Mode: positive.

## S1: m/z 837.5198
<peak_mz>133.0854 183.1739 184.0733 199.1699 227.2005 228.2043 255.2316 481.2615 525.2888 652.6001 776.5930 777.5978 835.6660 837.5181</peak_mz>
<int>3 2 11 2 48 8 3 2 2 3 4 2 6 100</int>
Ion formula probably C46H80KNaO7P+. This ion alone may not settle the call. Estimated probability 0.56. Retention 570 s.
Annotated peaks: 184.0733 C9H12O4+•; 199.1699 C12H23O2+; 227.2005 C14H27O2+; 255.2316 C16H31O2+; 837.5181 C46H80KNaO7P+ (precursor)

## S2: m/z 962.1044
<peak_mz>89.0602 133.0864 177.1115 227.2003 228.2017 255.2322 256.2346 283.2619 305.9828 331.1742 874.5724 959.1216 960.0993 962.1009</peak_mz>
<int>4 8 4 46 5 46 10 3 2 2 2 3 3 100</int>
Fragments with one fitting formula: 89.0602 C4H9O2+. Retention 590 s.

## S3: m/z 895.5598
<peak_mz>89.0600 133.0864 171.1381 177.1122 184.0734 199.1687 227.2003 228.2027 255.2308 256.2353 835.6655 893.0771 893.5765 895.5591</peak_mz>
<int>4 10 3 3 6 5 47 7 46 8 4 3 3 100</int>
Fragments with one fitting formula: 171.1381 C10H19O2+, 89.0600 C4H9O2+. Retention 592 s.

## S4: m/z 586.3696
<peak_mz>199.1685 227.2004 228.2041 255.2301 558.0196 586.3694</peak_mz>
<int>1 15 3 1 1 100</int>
Ranked ion formulas (unconfirmed): C29H52N3O9+ 0.11. Retention 604 s.

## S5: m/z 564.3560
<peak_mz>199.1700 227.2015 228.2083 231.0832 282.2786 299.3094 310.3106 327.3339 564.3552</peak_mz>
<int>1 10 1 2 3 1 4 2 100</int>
Ranked ion formulas (unconfirmed): C28H54NO8S+ 0.48. Retention 606 s.

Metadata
Source given for the study: food metagenome
Instrument: maXis
Setting: food
Extract: ethanol
Material: roast beef
Method: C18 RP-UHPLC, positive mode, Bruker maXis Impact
Food type: Beef_sliced_prepackaged_or_deli_luncheon_meat
Data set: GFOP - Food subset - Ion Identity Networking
Tags: GFOP, Food, FoodOmics, untargeted metabolomics
Accession: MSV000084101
